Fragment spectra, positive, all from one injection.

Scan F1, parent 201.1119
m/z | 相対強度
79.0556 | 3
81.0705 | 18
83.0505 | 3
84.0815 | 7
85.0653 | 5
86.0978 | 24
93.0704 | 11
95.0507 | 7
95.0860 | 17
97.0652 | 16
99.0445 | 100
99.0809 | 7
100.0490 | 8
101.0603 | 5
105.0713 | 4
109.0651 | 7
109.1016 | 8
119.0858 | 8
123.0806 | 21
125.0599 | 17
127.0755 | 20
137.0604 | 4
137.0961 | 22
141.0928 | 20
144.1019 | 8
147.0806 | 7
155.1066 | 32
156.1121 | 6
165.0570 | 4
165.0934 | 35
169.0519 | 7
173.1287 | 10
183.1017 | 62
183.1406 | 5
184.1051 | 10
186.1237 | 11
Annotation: Neutral losses: H2O to 183.1017, CH2O2 to 155.1066, CH2O2 + H2O to 137.0961. By mass alone: 127.0755 C7H11O2+, 125.0599 C7H9O2+, 123.0806 C8H11O+, 109.1016 C8H13+, 109.0651 C7H9O+, 99.0809 C6H11O+, 99.0445 C5H7O2+, 97.0652 C6H9O+, 95.0860 C7H11+, 93.0704 C7H9+, 85.0653 C5H9O+, 84.0815 C5H10N+, 81.0705 C6H9+. Formula: undetermined. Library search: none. Elutes at 1.5 min.

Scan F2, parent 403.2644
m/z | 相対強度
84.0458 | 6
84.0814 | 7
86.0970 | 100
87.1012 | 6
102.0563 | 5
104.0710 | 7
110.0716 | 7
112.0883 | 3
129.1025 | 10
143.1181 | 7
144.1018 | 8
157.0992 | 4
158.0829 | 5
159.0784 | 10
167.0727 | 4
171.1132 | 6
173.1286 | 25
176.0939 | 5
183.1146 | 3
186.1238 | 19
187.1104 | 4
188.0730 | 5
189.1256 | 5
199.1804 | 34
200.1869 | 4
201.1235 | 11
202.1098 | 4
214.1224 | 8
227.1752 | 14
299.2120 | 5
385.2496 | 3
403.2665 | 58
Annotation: By mass alone: 143.1181 C7H15N2O+, 129.1025 C6H13N2O+, 104.0710 C4H10NO2+, 86.0970 C5H12N+, 84.0814 C5H10N+. Formula: undetermined. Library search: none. Elutes at 1.5 min.

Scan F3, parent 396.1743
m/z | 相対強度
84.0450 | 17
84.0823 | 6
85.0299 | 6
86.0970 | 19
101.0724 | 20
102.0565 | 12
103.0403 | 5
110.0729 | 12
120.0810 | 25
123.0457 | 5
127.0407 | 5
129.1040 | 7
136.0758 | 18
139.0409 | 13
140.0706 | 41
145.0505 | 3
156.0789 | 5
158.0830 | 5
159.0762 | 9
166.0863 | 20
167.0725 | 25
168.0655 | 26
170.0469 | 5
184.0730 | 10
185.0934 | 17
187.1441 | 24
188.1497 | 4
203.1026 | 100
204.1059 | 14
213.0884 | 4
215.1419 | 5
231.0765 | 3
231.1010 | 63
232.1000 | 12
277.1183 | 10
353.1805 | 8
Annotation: [M+H]+ of C18H25N3O7; a weak lead is Thr-Glu-Phe, CC(O)C(N)C(=O)NC(CCC(=O)O)C(=O)NC(Cc1ccccc1)C(=O)O or something close to it. Elutes at 1.7 min.
Ranked candidates for C18H25N3O7 [M+H]+: Thr-Glu-Phe, CC(O)C(N)C(=O)NC(CCC(=O)O)C(=O)NC(Cc1ccccc1)C(=O)O, p=0.63 | Glu-Thr-Phe, CC(O)C(NC(=O)C(N)CCC(=O)O)C(=O)NC(Cc1ccccc1)C(=O)O, p=0.07 | other, p=0.30
Assigned peaks: 277.1183: C14H17N2O4+ | 232.1000: C16H12N2+• | 231.1010: C14H15O3+ | 203.1026: C8H15N2O4+ | 187.1441: C9H19N2O2+ | 184.0730: C9H12O4+• | 168.0655: C8H10NO3+ | 167.0725: C12H9N+• | 166.0863: C9H12NO2+ | 159.0762: C6H11N2O3+ | 140.0706: C7H10NO2+ | 136.0758: C8H10NO+ | 120.0810: C8H10N+ | 86.0970: C5H12N+ | 84.0450: C4H6NO+

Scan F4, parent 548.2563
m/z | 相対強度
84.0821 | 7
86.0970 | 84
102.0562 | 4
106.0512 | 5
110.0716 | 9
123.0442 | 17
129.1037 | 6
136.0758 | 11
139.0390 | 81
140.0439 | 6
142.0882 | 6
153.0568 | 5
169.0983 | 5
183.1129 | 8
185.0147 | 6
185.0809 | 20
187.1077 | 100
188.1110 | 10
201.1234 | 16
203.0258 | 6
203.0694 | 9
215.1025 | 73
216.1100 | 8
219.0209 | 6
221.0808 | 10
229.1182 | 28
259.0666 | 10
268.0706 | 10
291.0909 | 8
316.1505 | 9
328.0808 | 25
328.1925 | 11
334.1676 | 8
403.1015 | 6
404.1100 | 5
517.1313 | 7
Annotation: By mass alone: 136.0758 C8H10NO+, 123.0442 C7H7O2+, 86.0970 C5H12N+. Formula: undetermined. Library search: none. Elutes at 1.7 min.

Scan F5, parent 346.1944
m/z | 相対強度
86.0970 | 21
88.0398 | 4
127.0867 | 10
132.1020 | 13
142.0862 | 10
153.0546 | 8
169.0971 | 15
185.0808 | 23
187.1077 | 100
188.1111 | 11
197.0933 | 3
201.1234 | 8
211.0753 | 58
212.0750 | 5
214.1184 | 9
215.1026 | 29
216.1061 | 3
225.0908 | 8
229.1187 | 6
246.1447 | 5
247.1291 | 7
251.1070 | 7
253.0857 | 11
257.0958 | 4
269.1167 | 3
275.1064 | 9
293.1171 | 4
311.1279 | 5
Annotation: By mass alone: 132.1020 C6H14NO2+, 127.0867 C6H11N2O+, 86.0970 C5H12N+. Formula: undetermined. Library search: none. Elutes at 1.9 min.

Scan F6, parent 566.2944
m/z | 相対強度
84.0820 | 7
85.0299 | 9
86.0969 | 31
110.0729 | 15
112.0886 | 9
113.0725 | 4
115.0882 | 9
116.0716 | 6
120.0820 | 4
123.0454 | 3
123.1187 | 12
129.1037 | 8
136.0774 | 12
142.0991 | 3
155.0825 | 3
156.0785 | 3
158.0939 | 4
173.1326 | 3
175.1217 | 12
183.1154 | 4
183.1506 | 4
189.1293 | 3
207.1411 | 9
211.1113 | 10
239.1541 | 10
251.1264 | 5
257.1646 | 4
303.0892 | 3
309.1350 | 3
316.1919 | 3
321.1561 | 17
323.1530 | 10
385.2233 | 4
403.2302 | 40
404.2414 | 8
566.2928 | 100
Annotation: Neutral losses: C6H10O5 to 404.2414. By mass alone: 173.1326 C13H17+, 86.0969 C5H12N+. Formula: undetermined. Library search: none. Elutes at 2.0 min.

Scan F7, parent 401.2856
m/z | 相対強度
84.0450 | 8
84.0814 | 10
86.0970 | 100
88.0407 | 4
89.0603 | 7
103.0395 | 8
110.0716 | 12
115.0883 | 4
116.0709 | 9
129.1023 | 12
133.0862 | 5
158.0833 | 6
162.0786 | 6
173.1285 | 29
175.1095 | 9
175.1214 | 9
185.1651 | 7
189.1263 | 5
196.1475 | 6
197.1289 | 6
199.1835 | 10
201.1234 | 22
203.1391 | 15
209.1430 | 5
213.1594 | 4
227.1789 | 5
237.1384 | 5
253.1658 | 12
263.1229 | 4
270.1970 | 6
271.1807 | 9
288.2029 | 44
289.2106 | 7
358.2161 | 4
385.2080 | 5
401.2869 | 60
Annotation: By mass alone: 133.0862 C6H13O3+, 129.1023 C6H13N2O+, 116.0709 C5H10NO2+, 103.0395 C4H7O3+, 89.0603 C4H9O2+, 86.0970 C5H12N+, 84.0814 C5H10N+, 84.0450 C4H6NO+. Formula: undetermined. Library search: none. Elutes at 2.0 min.

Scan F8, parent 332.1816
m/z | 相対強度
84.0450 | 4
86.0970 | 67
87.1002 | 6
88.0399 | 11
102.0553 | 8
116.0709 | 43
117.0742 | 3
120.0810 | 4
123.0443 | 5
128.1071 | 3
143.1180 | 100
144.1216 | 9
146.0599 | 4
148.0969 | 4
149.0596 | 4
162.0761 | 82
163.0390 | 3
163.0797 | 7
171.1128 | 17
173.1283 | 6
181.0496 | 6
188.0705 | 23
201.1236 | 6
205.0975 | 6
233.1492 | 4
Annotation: C14H26N3O6+; most likely C14H25N3O6 as [M+H]+. No structure assigned. Elutes at 2.0 min.
Assigned peaks: 233.1492: C10H21N2O4+ loss of C4H5NO2 | 205.0975: C11H13N2O2+ | 201.1236: C9H17N2O3+ | 188.0705: C11H10NO2+ | 181.0496: C9H9O4+ | 173.1283: C8H17N2O2+ | 171.1128: C8H15N2O2+ | 162.0761: C6H12NO4+ | 146.0599: C9H8NO+ | 143.1180: C7H15N2O+ | 123.0443: C7H7O2+ | 120.0810: C8H10N+ | 116.0709: C5H10NO2+ | 102.0553: C4H8NO2+ | 88.0399: C3H6NO2+ | 86.0970: C5H12N+

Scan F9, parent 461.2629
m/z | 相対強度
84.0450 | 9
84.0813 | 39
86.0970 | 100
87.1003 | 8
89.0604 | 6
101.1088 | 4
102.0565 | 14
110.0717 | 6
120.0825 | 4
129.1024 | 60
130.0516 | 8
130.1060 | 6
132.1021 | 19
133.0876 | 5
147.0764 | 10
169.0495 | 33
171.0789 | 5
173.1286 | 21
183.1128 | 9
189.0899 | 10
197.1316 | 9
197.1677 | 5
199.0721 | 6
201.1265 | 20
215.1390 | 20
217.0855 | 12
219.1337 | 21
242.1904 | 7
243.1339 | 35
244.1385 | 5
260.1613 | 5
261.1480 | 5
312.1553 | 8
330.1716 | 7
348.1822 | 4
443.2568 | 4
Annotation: By mass alone: 147.0764 C5H11N2O3+, 132.1021 C6H14NO2+, 129.1024 C6H13N2O+, 89.0604 C4H9O2+, 86.0970 C5H12N+, 84.0813 C5H10N+, 84.0450 C4H6NO+. Formula: undetermined. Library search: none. Elutes at 2.1 min.

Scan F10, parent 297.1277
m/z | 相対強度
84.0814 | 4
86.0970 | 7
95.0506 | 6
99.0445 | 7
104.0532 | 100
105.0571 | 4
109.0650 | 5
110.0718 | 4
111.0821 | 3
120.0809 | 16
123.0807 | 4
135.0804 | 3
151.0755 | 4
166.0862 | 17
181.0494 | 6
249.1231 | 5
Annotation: [M+H]+ of C14H20N2O3S; a weak lead is H-Met-Phe-OH, CSCCC(N)C(=O)NC(Cc1ccccc1)C(=O)O or something close to it. Class: Carboxylic acids and derivatives. Elutes at 2.1 min.
Ranked candidates for C14H20N2O3S [M+H]+: H-Met-Phe-OH, CSCCC(N)C(=O)NC(Cc1ccccc1)C(=O)O, p=0.67 | other, p=0.33
Assigned peaks: 249.1231: C13H17N2O3+ loss of CH4S | 166.0862: C9H12NO2+ | 123.0807: C8H11O+ | 120.0809: C8H10N+ | 109.0650: C7H9O+ | 104.0532: C4H10NS+ | 99.0445: C5H7O2+ | 86.0970: C5H12N+

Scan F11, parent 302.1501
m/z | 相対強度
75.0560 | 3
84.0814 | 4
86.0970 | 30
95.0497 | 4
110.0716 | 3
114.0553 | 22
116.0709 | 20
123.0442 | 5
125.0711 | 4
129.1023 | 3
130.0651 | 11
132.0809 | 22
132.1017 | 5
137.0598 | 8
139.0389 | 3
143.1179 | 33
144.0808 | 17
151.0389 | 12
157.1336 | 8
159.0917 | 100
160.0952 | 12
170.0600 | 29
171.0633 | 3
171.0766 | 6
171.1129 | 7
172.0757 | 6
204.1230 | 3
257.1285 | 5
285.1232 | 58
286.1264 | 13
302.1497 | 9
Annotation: [M+H]+ of C16H19N3O3; probably trp-pro, NC(Cc1c[nH]c2ccccc12)C(=O)N1CCCC1C(=O)O or a near isomer. Class: Carboxylic acids and derivatives. Elutes at 2.1 min.
Ranked candidates for C16H19N3O3 [M+H]+: trp-pro, NC(Cc1c[nH]c2ccccc12)C(=O)N1CCCC1C(=O)O, p=0.78 | other, p=0.22
Assigned peaks: 302.1497: precursor | 285.1232: C16H17N2O3+ loss of NH3 | 257.1285: C15H17N2O2+ loss of CH3NO | 172.0757: C11H10NO+ | 171.1129: C8H15N2O2+ | 171.0766: C7H11N2O3+ | 170.0600: C11H8NO+ | 159.0917: C10H11N2+ | 151.0389: C8H7O3+ | 144.0808: C10H10N+ | 143.1179: C7H15N2O+ | 137.0598: C8H9O2+ | 132.1017: C6H14NO2+ | 132.0809: C9H10N+ | 130.0651: C9H8N+ | 123.0442: C7H7O2+ | 116.0709: C5H10NO2+ | 114.0553: C5H8NO2+ | 86.0970: C5H12N+

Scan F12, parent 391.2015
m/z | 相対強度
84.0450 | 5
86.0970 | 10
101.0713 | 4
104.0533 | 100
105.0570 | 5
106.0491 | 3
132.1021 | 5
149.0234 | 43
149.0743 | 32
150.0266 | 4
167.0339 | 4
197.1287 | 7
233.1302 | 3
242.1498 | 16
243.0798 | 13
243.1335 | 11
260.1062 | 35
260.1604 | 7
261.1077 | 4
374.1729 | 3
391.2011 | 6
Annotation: By mass alone: 86.0970 C5H12N+. Formula candidates: C16H31N4O5S+ (score 0.38, explains 94%). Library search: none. Elutes at 2.2 min.

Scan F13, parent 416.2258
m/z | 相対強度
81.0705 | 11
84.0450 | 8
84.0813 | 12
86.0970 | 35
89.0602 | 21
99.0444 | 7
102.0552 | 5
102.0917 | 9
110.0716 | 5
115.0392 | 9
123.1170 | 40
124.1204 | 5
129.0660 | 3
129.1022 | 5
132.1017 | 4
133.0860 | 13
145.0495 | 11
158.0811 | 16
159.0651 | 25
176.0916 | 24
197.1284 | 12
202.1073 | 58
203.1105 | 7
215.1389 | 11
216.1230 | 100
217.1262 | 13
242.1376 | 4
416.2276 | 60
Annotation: C20H34NO8+; most likely C20H33NO8 as [M+H]+. No structure assigned. This scan alone may not settle the call. Elutes at 2.2 min.
Assigned peaks: 416.2276: precursor | 242.1376: C12H20NO4+ | 216.1230: C10H18NO4+ | 202.1073: C9H16NO4+ | 176.0916: C7H14NO4+ | 159.0651: C7H11O4+ | 158.0811: C7H12NO3+ | 145.0495: C6H9O4+ | 133.0860: C6H13O3+ | 123.1170: C9H15+ | 115.0392: C5H7O3+ | 102.0917: C5H12NO+ | 102.0552: C4H8NO2+ | 99.0444: C5H7O2+ | 89.0602: C4H9O2+ | 86.0970: C5H12N+ | 84.0813: C5H10N+ | 84.0450: C4H6NO+ | 81.0705: C6H9+

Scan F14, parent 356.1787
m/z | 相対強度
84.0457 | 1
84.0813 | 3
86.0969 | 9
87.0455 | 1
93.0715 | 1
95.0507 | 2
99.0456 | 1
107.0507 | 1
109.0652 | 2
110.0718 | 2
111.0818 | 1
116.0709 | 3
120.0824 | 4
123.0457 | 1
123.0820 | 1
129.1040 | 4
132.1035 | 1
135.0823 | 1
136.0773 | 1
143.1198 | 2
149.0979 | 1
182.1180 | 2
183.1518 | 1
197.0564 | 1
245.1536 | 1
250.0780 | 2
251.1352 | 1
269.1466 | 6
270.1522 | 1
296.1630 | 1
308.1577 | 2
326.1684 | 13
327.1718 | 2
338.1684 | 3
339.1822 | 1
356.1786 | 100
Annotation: Tentative composition C14H27N3NaO6+. Elutes at 2.2 min.
Ranked candidates for C14H27N3O6 [M+Na]+: Ile-Thr-Thr, CCC(C)C(N)C(=O)NC(C(=O)NC(C(=O)O)C(C)O)C(C)O, p=0.06 | Leu-Thr-Thr, CC(C)CC(N)C(=O)NC(C(=O)NC(C(=O)O)C(C)O)C(C)O, p=0.04 | other, p=0.90
Assigned peaks: 356.1786: precursor | 338.1684: C14H25N3NaO5+ loss of H2O | 326.1684: C13H25N3NaO5+ loss of CH2O | 308.1577: C13H23N3NaO4+ loss of CH4O2 | 269.1466: C11H22N2NaO4+ loss of C3H5NO2 | 182.1180: C10H16NO2+ | 116.0709: C5H10NO2+ | 110.0718: C5H8N3+ | 109.0652: C7H9O+ | 86.0969: C5H12N+ | 84.0813: C5H10N+

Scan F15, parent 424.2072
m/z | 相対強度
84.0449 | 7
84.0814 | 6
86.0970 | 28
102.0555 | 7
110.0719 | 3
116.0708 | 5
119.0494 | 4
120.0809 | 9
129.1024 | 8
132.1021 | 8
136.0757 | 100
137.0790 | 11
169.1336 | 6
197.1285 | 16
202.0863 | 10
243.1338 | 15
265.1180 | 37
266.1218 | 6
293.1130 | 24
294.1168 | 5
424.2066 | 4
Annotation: [M+H]+ of C20H29N3O7; a weak lead is Tyr-Leu-Glu, CC(C)CC(NC(=O)C(N)Cc1ccc(O)cc1)C(=O)NC(CCC(=O)O)C(=O)O or something close to it. Elutes at 2.2 min.
Assigned peaks: 424.2066: precursor | 293.1130: C14H17N2O5+ | 265.1180: C13H17N2O4+ | 243.1338: C11H19N2O4+ | 202.0863: C12H12NO2+ | 197.1285: C10H17N2O2+ | 169.1336: C9H17N2O+ | 136.0757: C8H10NO+ | 132.1021: C6H14NO2+ | 129.1024: C6H13N2O+ | 120.0809: C8H10N+ | 116.0708: C5H10NO2+ | 102.0555: C4H8NO2+ | 86.0970: C5H12N+ | 84.0814: C5H10N+ | 84.0449: C4H6NO+

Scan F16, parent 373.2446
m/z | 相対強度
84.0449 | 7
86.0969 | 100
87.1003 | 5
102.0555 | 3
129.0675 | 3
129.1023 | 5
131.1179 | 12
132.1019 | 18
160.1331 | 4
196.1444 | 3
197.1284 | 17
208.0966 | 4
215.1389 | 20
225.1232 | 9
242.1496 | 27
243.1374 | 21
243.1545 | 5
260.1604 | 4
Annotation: [M+H]+ of C17H32N4O5; a weak lead is Gln-Leu-Ile, CCC(C)C(NC(=O)C(CC(C)C)NC(=O)C(N)CCC(N)=O)C(=O)O or something close to it. Class: Carboxylic acids and derivatives. Elutes at 2.3 min.
Assigned peaks: 242.1496: C11H20N3O3+ | 225.1232: C11H17N2O3+ | 215.1389: C10H19N2O3+ | 197.1284: C10H17N2O2+ | 132.1019: C6H14NO2+ | 131.1179: C6H15N2O+ | 129.1023: C6H13N2O+ | 86.0969: C5H12N+ | 84.0449: C4H6NO+

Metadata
Listed for the study as a whole: Homo sapiens, environmental samples
MS platform: Orbitrap (Q-Exactive)
Study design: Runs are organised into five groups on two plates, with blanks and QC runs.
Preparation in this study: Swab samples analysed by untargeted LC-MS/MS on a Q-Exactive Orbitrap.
Run details: material: swab
